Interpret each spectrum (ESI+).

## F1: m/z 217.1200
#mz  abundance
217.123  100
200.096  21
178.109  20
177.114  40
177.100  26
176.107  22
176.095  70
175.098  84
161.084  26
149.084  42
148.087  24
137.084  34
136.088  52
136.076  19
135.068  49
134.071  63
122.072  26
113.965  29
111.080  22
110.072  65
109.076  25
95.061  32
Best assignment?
By mass alone: 134.071 C7H8N3+, 122.072 C6H8N3+, 110.072 C5H8N3+, 109.076 C6H9N2+, 95.061 C5H7N2+. Eluted at 6.3 min.

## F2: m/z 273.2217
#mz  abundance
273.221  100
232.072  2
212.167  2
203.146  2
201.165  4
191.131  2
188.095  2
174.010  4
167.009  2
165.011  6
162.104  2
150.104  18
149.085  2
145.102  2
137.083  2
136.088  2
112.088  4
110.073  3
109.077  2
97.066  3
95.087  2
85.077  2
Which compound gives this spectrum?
Ion formula probably C19H29O+. This scan alone may not settle the call. Eluted at 6.3 min.

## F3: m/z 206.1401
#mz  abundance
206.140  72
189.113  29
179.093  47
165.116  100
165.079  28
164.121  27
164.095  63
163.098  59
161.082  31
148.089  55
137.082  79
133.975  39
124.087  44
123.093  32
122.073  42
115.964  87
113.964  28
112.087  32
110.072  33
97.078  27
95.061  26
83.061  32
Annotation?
Losses from the precursor: C2H7N to 161.082. Ion formula probably C10H16N5+. This spectrum alone may not be enough to confirm it. Much of the strong signal is not assigned to this ion. Eluted at 6.3 min.

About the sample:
Source given for the study: drinking fountain
Instrument: Q Exactive
Preparation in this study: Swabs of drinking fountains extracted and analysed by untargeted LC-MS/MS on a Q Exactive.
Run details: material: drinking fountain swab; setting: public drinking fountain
Study: Wide MS Course Human Habitat Group 5
Repository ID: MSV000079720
